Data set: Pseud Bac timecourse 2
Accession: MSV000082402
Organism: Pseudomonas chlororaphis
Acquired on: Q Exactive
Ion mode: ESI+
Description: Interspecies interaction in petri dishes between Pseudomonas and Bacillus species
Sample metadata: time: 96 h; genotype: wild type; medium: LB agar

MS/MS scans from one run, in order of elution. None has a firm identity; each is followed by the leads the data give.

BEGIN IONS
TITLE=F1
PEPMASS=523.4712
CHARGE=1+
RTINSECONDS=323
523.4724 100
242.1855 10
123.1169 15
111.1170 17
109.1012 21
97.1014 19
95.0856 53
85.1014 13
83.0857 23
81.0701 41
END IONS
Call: Fragment formulas: 95.0856 C7H11+, 83.0857 C6H11+, 81.0701 C6H9+. Ion formula probably C33H63O4+.

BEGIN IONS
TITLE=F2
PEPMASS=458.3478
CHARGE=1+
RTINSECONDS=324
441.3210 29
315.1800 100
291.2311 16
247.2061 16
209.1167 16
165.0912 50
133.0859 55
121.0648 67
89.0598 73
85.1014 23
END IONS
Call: [M+NH4]+ of C25H44O6; a weak lead is CCCCCCCCCc1ccc(OCCOCCOCCOCCOCCO)cc1 or something close to it. Likely class: Benzene and substituted derivatives.
Ranked candidates for C25H44O6 [M+NH4]+: CCCCCCC(C)(C)c1ccc(OCCOCCOCCOCCOCCO)cc1: 0.28; CCCCCCCCCc1ccc(OCCOCCOCCOCCOCCO)cc1: 0.14; not listed: 0.58

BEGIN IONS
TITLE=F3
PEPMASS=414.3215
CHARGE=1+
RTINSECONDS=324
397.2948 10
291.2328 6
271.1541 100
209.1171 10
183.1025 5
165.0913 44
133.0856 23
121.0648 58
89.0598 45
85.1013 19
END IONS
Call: Assigned ions: 271.1541 C14H23O5+, 165.0913 C10H13O2+, 121.0648 C8H9O+. C23H44NO5+; most likely C23H40O5 as [M+NH4]+. No structure assigned.
Ranked candidates for C23H40O5 [M+NH4]+: CCCCCCC(C)(C)c1ccc(OCCOCCOCCOCCO)cc1: 0.30; not listed: 0.70

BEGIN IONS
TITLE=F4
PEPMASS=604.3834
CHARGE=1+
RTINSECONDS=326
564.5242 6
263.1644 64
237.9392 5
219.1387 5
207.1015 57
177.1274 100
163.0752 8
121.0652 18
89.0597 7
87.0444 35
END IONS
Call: Fragment formulas: 263.1644 C16H23O3+, 207.1015 C12H15O3+, 177.1274 C12H17O+, 87.0444 C4H7O2+. Likely Cc1cc(CCC(=O)OCCOCCOCCOC(=O)CCc2cc(C)c(O)c(C(C)(C)C)c2)cc(C(C)(C)C)c1O (C34H50O8, [M+NH4]+).
Ranked candidates for C34H50O8 [M+NH4]+: Cc1cc(CCC(=O)OCCOCCOCCOC(=O)CCc2cc(C)c(O)c(C(C)(C)C)c2)cc(C(C)(C)C)c1O: 0.84; not listed: 0.16

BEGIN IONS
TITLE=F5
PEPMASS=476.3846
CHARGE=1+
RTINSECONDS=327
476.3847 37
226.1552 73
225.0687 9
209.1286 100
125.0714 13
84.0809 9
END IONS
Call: Candidate ion formulas, none certain: C28H50N3O3+ 0.63. If right, neutral C28H49N3O3, [M+H]+. Small ions: 125.0714 C6H9N2O+, 84.0809 C5H10N+.

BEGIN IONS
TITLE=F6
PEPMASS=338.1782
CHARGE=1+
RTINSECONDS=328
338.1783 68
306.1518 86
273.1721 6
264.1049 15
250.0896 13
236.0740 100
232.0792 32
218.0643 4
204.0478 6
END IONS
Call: Candidate ion formulas, none certain: C18H28NO3S+ 0.47. Precursor loses CH4O to 306.1518.

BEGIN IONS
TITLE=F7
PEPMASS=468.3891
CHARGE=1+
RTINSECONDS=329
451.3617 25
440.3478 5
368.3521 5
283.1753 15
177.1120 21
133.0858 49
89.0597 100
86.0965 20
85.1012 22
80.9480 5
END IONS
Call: Ion formula probably C24H54NO7+.

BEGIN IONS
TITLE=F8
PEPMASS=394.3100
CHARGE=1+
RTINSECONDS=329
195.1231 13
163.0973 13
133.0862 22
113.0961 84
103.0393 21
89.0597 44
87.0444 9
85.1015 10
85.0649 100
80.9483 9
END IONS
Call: Small ions: 113.0961 C7H13O+, 89.0597 C4H9O2+, 85.0649 C5H9O+. Possible markers: 89.0597 (polyethylene glycol unit).

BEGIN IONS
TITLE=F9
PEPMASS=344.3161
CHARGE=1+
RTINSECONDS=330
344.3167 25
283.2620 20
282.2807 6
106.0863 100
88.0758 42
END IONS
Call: Likely N,N-bis(2-hydroxyethyl)hexadecanamide, CCCCCCCCCCCCCCCC(=O)N(CCO)CCO or a close isomer (C20H41NO3, [M+H]+).
Ranked candidates for C20H41NO3 [M+H]+: N,N-bis(2-hydroxyethyl)hexadecanamide, CCCCCCCCCCCCCCCC(=O)N(CCO)CCO: 0.78; not listed: 0.22

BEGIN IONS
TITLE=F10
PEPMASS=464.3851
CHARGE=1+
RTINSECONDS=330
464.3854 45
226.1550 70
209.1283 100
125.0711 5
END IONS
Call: C27H50N3O3+; most likely C27H49N3O3 as [M+H]+. No structure assigned.

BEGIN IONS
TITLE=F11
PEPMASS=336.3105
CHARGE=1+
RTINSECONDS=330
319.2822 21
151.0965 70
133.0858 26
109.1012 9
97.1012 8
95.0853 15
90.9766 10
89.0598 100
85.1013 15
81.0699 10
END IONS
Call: Likely Triethylene Glycol Monododecyl Ether, CCCCCCCCCCCCOCCOCCOCCO or a close isomer (C18H38O4, [M+NH4]+).
Ranked candidates for C18H38O4 [M+NH4]+: Triethylene Glycol Monododecyl Ether, CCCCCCCCCCCCOCCOCCOCCO: 0.70; 2-[2-[2-(10-methylundecoxy)ethoxy]ethoxy]ethanol, CC(C)CCCCCCCCCOCCOCCOCCO: 0.06; 2-[2-[2-(3-methylundecoxy)ethoxy]ethoxy]ethanol, CCCCCCCCC(C)CCOCCOCCOCCO: 0.05; 2-[2-[2-(9-methylundecoxy)ethoxy]ethoxy]ethanol, CCC(C)CCCCCCCCOCCOCCOCCO: 0.04; 2-[2-[2-(5-methylundecoxy)ethoxy]ethoxy]ethanol, CCCCCCC(C)CCCCOCCOCCOCCO: 0.03; not listed: 0.12

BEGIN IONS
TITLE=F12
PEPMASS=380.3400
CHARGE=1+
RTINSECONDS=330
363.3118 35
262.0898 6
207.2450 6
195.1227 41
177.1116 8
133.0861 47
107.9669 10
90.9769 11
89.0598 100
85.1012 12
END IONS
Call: Small ions: 133.0861 C6H13O3+, 89.0598 C4H9O2+, 85.1012 C6H13+. Possible markers: 133.0861 (polyethylene glycol unit), 89.0598 (polyethylene glycol unit).

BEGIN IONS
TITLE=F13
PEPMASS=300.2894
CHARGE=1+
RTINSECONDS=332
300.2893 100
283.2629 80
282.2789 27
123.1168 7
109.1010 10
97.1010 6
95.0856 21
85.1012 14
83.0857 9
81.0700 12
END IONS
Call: Likely Palmitoylethanolamide, CCCCCCCCCCCCCCCC(=O)NCCO or a close isomer (C18H37NO2, [M+H]+).
Ranked candidates for C18H37NO2 [M+H]+: Palmitoylethanolamide, CCCCCCCCCCCCCCCC(=O)NCCO: 0.76; 2-aminoethyl hexadecanoate, CCCCCCCCCCCCCCCC(=O)OCCN: 0.04; not listed: 0.20

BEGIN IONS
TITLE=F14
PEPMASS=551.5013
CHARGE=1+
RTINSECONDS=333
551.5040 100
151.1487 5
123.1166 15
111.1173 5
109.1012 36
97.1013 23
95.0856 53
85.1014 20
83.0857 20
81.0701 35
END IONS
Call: Assigned ions: 109.1012 C8H13+, 95.0856 C7H11+. Ion formula probably C35H67O4+.

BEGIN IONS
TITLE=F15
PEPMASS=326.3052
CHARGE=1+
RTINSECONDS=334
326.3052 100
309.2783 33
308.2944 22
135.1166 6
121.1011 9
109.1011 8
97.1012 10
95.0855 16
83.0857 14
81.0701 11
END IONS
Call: Fragments: 309.2783 C20H37O2+, 308.2944 C20H38NO+, 95.0855 C7H11+. A weak lead: NAE 18:1, C20H39NO2, [M+H]+.

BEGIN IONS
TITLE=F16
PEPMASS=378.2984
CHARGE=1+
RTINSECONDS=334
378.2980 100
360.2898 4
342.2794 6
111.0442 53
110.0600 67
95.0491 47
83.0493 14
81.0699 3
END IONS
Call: Small ions: 111.0442 C6H7O2+, 110.0600 C6H8NO+, 95.0491 C6H7O+.

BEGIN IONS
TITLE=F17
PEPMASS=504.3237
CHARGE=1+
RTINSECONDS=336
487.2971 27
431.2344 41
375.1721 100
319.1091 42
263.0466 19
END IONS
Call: Peaks explained: 375.1721 C21H28O4P+, 319.1091 C17H20O4P+. [M+NH4]+ of C29H43O4P; best candidate, uncertain: CC(C)(C)c1cc2c(c(C(C)(C)C)c1)OP(=O)(O)Oc1c(cc(C(C)(C)C)cc1C(C)(C)C)C2.
Ranked candidates for C29H43O4P [M+NH4]+: CC(C)(C)c1cc2c(c(C(C)(C)C)c1)OP(=O)(O)Oc1c(cc(C(C)(C)C)cc1C(C)(C)C)C2: 0.63; not listed: 0.37

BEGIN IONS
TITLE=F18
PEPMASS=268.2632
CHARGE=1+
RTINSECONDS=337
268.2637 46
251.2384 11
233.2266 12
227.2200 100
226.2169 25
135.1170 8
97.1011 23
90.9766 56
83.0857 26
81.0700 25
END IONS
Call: Peaks explained: 233.2266 C17H29+, 226.2169 C14H28NO+, 135.1170 C10H15+, 97.1011 C7H13+, 83.0857 C6H11+, 81.0700 C6H9+. Ion formula probably C17H34NO+.

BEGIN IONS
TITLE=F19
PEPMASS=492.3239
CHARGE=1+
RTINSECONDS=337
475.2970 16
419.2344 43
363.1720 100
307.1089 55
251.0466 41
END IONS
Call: Fragment formulas: 419.2344 C24H36O4P+, 363.1720 C20H28O4P+, 307.1089 C16H20O4P+, 251.0466 C12H12O4P+. [M+NH4]+ of C28H43O4P; best candidate, uncertain: bis(2,4-ditert-butylphenyl) hydrogen phosphate, CC(C)(C)c1ccc(OP(=O)(O)Oc2ccc(C(C)(C)C)cc2C(C)(C)C)c(C(C)(C)C)c1. Likely class: Organic phosphoric acids and derivatives.
Ranked candidates for C28H43O4P [M+NH4]+: bis(2,4-ditert-butylphenyl) hydrogen phosphate, CC(C)(C)c1ccc(OP(=O)(O)Oc2ccc(C(C)(C)C)cc2C(C)(C)C)c(C(C)(C)C)c1: 0.64; bis(2,6-ditert-butylphenyl) hydrogen phosphate, CC(C)(C)c1cccc(C(C)(C)C)c1OP(=O)(O)Oc1c(C(C)(C)C)cccc1C(C)(C)C: 0.04; bis(3,5-ditert-butylphenyl) hydrogen phosphate, CC(C)(C)c1cc(OP(=O)(O)Oc2cc(C(C)(C)C)cc(C(C)(C)C)c2)cc(C(C)(C)C)c1: 0.03; not listed: 0.29

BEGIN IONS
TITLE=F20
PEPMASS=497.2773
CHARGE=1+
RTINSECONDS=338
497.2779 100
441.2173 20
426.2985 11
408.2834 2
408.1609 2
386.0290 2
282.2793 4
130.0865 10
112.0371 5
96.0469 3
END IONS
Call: The ion is C28H43NaO4P+. Another ion of the same compound would help confirm this.

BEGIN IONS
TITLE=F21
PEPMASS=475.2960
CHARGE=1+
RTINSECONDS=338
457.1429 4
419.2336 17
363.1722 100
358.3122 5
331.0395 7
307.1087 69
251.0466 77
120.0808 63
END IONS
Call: Precursor loses C4H8 to 419.2336. Small ions: 120.0808 C8H10N+. Possible markers: 120.0808 (phenylalanine immonium).

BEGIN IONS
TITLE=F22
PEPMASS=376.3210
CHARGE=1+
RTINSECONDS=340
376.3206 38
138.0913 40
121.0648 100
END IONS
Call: Likely N-[2-(4-hydroxyphenyl)ethyl]hexadecanamide, CCCCCCCCCCCCCCCC(=O)NCCc1ccc(O)cc1 or a close isomer (C24H41NO2, [M+H]+).
Ranked candidates for C24H41NO2 [M+H]+: N-[2-(4-hydroxyphenyl)ethyl]hexadecanamide, CCCCCCCCCCCCCCCC(=O)NCCc1ccc(O)cc1: 0.49; not listed: 0.51

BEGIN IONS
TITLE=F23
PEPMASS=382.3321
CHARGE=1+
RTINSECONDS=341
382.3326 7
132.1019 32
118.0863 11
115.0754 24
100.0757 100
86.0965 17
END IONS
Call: A weak lead: FA 18:1 amide of valine, C23H43NO3, [M+H]+.

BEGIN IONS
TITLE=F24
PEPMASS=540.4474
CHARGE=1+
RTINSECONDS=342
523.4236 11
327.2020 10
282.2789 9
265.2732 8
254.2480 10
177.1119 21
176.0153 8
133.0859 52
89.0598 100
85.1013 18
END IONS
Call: [M+NH4]+ of C28H58O8; a weak lead is CCCCCCCCCCCCCCOCCOCCOCCOCCOCCOCCOCCO or something close to it.
Ranked candidates for C28H58O8 [M+NH4]+: CCCCCCCCCCCCCCOCCOCCOCCOCCOCCOCCOCCO: 0.55; not listed: 0.45

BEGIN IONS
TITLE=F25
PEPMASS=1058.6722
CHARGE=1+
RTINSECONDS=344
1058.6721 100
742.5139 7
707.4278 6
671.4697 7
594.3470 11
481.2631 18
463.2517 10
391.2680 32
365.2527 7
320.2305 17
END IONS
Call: C53H93N7NaO13+; most likely C53H93N7O13 as [M+Na]+. No structure assigned.
Ranked candidates for C53H93N7O13 [M+Na]+: Surfactin C, CC(C)CCCCCCCCCC1CC(O)=NC(CCC(=O)O)C(O)=NC(CC(C)C)C(O)=NC(CC(C)C)C(O)=NC(C(C)C)C(O)=NC(CC(=O)O)C(O)=NC(CC(C)C)C(O)=NC(CC(C)C)C(=O)O1: 0.30; CC(C)CCCCCCCCCCC1OC(=O)C(CC(C)C)NC(=O)C(CC(C)C)NC(=O)C(CC(=O)O)NC(=O)C(C(C)C)NC(=O)C(CC(C)C)NC(=O)C(CC(C)C)NC(=O)C(CCC(=O)O)NC1=O: 0.10; CCCCCCCCCCCCC1CC(=O)NC(CCC(=O)O)C(=O)NC(CC(C)C)C(=O)NC(CC(C)C)C(=O)NC(C(C)C)C(=O)NC(CC(=O)O)C(=O)NC(CC(C)C)C(=O)NC(CC(C)C)C(=O)O1: 0.10; CCC(C)CCCCCCCCC1CC(O)=NC(CCC(=O)O)C(O)=NC(CC(C)C)C(O)=NC(CC(C)C)C(O)=NC(C(C)C)C(O)=NC(CC(=O)O)C(O)=NC(CC(C)C)C(O)=NC(CC(C)C)C(=O)O1: 0.06; CCC(C)CCCCCCCCC1CC(=O)NC(CCC(=O)O)C(=O)NC(CC(C)C)C(=O)NC(CC(C)C)C(=O)NC(C(C)C)C(=O)NC(CC(=O)O)C(=O)NC(CC(C)C)C(=O)NC(C(C)CC)C(=O)O1: 0.06; not listed: 0.38

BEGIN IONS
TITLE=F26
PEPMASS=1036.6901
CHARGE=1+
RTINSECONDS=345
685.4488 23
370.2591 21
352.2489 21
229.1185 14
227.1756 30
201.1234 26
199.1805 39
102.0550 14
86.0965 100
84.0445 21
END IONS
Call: Assigned ions: 227.1756 C12H23N2O2+, 199.1805 C11H23N2O+, 86.0965 C5H12N+. C53H94N7O13+; most likely C53H93N7O13 as [M+H]+. No structure assigned.
Ranked candidates for C53H93N7O13 [M+H]+: Surfactin C, CC(C)CCCCCCCCCC1CC(O)=NC(CCC(=O)O)C(O)=NC(CC(C)C)C(O)=NC(CC(C)C)C(O)=NC(C(C)C)C(O)=NC(CC(=O)O)C(O)=NC(CC(C)C)C(O)=NC(CC(C)C)C(=O)O1: 0.30; CCCCCCCCCCCCC1CC(=O)NC(CCC(=O)O)C(=O)NC(CC(C)C)C(=O)NC(CC(C)C)C(=O)NC(C(C)C)C(=O)NC(CC(=O)O)C(=O)NC(CC(C)C)C(=O)NC(CC(C)C)C(=O)O1: 0.15; CC(C)CCCCCCCCCCC1OC(=O)C(CC(C)C)NC(=O)C(CC(C)C)NC(=O)C(CC(=O)O)NC(=O)C(C(C)C)NC(=O)C(CC(C)C)NC(=O)C(CC(C)C)NC(=O)C(CCC(=O)O)NC1=O: 0.07; CCC(C)CCCCCCCCC1CC(O)=NC(CCC(=O)O)C(O)=NC(CC(C)C)C(O)=NC(CC(C)C)C(O)=NC(C(C)C)C(O)=NC(CC(=O)O)C(O)=NC(CC(C)C)C(O)=NC(CC(C)C)C(=O)O1: 0.06; CCC(C)CCCCCCCCC1CC(=O)NC(CCC(=O)O)C(=O)NC(CC(C)C)C(=O)NC(CC(C)C)C(=O)NC(C(C)C)C(=O)NC(CC(=O)O)C(=O)NC(CC(C)C)C(=O)NC(C(C)CC)C(=O)O1: 0.05; not listed: 0.37

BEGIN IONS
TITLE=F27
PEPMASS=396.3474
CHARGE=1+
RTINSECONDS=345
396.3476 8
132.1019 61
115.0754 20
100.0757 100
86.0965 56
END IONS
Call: A weak lead: FA 18:1 amide of leucine, C24H45NO3, [M+H]+.

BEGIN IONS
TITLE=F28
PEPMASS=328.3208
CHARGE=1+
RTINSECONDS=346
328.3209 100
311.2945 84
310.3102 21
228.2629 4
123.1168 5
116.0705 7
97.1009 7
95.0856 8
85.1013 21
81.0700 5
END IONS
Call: Assigned ions: 311.2945 C20H39O2+, 310.3102 C20H40NO+. Likely NAE 18:0, CCCCCCCCCCCCCCCCCC(=O)NCCO or a close isomer (C20H41NO2, [M+H]+).
Ranked candidates for C20H41NO2 [M+H]+: NAE 18:0, CCCCCCCCCCCCCCCCCC(=O)NCCO: 0.81; not listed: 0.19

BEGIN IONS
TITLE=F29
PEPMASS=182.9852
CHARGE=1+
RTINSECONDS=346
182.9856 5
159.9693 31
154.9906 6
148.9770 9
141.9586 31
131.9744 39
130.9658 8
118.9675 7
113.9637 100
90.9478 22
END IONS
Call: Reads as inorganic or metal-containing ion.

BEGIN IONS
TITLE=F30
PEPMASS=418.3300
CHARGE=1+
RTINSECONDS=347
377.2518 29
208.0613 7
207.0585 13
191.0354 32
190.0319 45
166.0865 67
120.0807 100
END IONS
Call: A weak lead: FA 18:1 amide of leucine, C24H45NO3, [M+Na]+. Another ion of the same compound would help confirm this.

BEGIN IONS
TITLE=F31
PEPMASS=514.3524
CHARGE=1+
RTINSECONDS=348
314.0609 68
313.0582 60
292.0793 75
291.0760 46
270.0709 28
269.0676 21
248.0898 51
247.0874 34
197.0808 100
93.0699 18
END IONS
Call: Small ions: 93.0699 C7H9+.

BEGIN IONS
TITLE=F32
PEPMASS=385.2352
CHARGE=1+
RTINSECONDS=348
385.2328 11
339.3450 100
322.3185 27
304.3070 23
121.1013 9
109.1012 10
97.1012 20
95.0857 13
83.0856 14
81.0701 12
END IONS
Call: Small ions: 97.1012 C7H13+, 95.0857 C7H11+, 83.0856 C6H11+.

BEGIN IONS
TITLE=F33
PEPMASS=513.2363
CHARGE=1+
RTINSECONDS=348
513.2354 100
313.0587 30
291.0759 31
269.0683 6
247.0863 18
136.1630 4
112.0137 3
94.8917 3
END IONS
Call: Ion formula probably C29H34N2NaO5+. Another ion of the same compound would help confirm this.

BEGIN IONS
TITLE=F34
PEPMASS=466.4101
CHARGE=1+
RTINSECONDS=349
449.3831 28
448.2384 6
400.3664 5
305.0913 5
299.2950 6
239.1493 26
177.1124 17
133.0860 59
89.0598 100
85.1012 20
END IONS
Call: Assigned ions: 449.3831 C25H53O6+, 239.1493 C10H23O6+. [M+NH4]+ of C25H52O6; a weak lead is CCCCCCCCCCCCCCCOCCOCCOCCOCCOCCO or something close to it.
Ranked candidates for C25H52O6 [M+NH4]+: CCCCCCCCCCCCCCCOCCOCCOCCOCCOCCO: 0.52; not listed: 0.48
